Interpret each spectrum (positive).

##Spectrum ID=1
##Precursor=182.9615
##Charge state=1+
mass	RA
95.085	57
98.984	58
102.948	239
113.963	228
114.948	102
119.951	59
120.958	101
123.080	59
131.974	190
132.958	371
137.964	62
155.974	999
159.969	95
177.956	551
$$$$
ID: Likely inorganic or metal-containing ion. Retention 500 s.

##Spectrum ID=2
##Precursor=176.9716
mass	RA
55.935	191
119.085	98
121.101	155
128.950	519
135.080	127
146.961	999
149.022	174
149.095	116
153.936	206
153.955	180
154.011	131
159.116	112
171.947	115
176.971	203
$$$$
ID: Likely inorganic or metal-containing ion. Retention 506 s.

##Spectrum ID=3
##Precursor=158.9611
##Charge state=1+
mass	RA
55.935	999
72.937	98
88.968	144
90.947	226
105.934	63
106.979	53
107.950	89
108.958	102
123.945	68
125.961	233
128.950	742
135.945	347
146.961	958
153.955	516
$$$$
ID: Likely inorganic or metal-containing ion. Retention 508 s.

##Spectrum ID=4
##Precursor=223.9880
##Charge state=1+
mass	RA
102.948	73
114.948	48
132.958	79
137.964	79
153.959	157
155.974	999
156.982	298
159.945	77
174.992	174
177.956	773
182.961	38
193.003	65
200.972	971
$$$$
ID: Likely inorganic or metal-containing ion. Retention 489 s.

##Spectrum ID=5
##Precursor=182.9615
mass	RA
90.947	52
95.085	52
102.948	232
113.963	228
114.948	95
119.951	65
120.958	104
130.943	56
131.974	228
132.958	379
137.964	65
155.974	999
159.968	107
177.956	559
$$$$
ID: Likely inorganic or metal-containing ion. Retention 490 s.

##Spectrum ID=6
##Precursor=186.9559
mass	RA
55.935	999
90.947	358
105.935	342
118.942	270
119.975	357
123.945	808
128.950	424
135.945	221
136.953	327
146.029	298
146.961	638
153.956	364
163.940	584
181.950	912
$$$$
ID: Likely inorganic or metal-containing ion. Retention 501 s.

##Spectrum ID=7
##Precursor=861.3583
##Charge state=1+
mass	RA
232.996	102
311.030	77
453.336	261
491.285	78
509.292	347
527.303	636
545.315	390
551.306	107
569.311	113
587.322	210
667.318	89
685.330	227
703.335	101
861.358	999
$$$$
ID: No formula scored well. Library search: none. Retention 497 s.

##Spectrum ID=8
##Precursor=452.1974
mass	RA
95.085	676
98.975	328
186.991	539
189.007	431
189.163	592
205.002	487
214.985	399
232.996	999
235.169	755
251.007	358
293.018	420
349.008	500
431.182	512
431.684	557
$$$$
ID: No formula scored well. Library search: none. Retention 497 s.

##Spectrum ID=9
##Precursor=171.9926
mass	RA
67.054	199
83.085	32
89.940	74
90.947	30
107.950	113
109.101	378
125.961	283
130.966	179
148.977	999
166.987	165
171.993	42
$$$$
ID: Likely inorganic or metal-containing ion. Retention 499 s.

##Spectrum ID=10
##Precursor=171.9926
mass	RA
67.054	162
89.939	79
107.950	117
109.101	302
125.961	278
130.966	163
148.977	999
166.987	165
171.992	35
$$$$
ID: Likely inorganic or metal-containing ion. Retention 493 s.

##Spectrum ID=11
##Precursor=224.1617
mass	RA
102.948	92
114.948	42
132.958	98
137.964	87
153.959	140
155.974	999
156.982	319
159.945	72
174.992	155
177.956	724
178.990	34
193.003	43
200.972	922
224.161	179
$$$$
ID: Ion formula C11H23NNaO2+; adduct and structure open. This ion alone may not settle the call. Some main peaks are unassigned, so the spectrum may be mixed. Retention 507 s.

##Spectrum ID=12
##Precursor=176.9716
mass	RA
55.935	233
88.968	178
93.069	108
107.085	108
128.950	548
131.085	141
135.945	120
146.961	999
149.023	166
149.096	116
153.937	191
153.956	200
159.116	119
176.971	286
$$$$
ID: Likely inorganic or metal-containing ion. Retention 500 s.

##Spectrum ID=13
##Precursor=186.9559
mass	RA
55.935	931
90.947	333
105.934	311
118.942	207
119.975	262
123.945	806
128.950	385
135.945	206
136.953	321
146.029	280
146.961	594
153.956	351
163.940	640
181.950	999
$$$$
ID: Likely inorganic or metal-containing ion. Retention 488 s.

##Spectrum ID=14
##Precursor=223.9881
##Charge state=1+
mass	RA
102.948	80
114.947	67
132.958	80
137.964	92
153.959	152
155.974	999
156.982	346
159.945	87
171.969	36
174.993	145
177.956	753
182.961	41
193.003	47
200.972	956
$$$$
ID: Likely inorganic or metal-containing ion. Retention 503 s.

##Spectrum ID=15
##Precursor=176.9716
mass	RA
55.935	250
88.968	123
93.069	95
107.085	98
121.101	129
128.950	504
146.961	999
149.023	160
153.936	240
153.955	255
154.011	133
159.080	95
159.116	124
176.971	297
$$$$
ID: Likely inorganic or metal-containing ion. Retention 492 s.

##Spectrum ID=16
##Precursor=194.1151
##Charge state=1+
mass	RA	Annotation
58.065	161	C3H8N+
107.049	12
108.961	15
135.044	408	C8H7O2+
135.116	19	C10H15+
141.970	14
170.972	17
194.116	999	C11H16NO2+ precursor
$$$$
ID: Likely formula C11H15NO2 ([M+H]+, ion C11H16NO2+). Retention 492 s.
Possible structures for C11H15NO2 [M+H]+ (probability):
- 26% Butyl 4-aminobenzoate, CCCCOC(=O)c1ccc(N)cc1
- 74% something else

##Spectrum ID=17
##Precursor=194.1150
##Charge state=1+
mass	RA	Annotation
58.065	161	C3H8N+
107.049	16
135.044	424	C8H7O2+
135.117	15
149.059	19	C9H9O2+
194.116	999	C11H16NO2+ precursor
$$$$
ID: Likely formula C11H15NO2 ([M+H]+, ion C11H16NO2+). Retention 498 s.
Possible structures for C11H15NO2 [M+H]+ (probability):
- 26% Butyl 4-aminobenzoate, CCCCOC(=O)c1ccc(N)cc1
- 74% something else

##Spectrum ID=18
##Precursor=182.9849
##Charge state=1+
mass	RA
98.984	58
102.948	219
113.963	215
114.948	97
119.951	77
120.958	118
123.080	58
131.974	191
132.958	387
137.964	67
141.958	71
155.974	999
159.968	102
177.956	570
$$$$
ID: Likely inorganic or metal-containing ion. Retention 491 s.

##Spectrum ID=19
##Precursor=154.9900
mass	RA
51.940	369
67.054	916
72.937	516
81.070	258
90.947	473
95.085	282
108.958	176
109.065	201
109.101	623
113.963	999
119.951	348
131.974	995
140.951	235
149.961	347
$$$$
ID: Reads as iron adduct ion (FeC4H7N2O+). Retention 503 s.

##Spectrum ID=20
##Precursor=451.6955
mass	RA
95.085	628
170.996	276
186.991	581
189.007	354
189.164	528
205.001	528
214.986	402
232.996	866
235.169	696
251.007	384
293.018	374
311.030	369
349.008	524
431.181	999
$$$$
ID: No formula scored well. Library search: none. Retention 496 s.

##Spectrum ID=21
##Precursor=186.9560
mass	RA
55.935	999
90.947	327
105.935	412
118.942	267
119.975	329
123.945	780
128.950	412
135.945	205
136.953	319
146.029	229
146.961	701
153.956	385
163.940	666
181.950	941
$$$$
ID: Likely inorganic or metal-containing ion. Retention 494 s.

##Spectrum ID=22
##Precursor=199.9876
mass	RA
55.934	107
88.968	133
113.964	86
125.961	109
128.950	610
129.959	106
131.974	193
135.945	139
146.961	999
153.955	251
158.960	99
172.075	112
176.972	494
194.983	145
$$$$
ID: Likely inorganic or metal-containing ion. Retention 488 s.

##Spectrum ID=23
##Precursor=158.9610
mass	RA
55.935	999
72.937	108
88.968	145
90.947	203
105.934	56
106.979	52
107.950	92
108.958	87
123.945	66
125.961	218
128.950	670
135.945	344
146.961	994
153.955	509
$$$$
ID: Likely inorganic or metal-containing ion. Retention 502 s.

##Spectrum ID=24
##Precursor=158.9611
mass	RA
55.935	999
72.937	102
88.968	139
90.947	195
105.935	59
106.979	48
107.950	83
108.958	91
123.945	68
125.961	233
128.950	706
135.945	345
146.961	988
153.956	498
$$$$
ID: Likely inorganic or metal-containing ion. Retention 495 s.

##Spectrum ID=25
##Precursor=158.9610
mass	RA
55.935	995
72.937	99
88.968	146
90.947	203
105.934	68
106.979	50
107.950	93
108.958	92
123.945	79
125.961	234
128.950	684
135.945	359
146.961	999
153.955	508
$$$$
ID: Likely inorganic or metal-containing ion. Retention 489 s.

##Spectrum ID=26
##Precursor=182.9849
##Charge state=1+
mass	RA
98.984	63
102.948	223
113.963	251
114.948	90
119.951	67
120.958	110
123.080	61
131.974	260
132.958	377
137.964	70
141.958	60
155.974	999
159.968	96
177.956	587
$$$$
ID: Likely inorganic or metal-containing ion. Retention 508 s.

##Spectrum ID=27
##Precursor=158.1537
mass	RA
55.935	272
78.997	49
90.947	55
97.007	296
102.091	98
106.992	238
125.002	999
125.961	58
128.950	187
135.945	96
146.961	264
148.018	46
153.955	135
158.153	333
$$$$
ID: Tentative composition C9H20NO+. Some main peaks are unassigned, so the spectrum may be mixed. Retention 507 s.

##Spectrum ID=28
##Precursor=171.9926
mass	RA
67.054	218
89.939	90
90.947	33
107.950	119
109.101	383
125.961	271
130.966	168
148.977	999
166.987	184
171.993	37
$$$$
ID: Likely inorganic or metal-containing ion. Retention 506 s.

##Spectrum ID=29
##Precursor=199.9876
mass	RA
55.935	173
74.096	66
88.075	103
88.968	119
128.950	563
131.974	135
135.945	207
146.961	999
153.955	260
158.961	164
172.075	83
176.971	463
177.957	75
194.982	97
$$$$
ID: Likely inorganic or metal-containing ion. Retention 501 s.

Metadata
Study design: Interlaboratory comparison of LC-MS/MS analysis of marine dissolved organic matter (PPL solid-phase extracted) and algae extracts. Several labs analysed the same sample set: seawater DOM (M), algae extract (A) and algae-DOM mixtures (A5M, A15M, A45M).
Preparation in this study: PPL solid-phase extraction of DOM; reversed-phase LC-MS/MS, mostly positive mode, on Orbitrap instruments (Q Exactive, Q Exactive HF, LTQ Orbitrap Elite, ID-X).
Run type: pooled QC
Method: laboratory 16
Title: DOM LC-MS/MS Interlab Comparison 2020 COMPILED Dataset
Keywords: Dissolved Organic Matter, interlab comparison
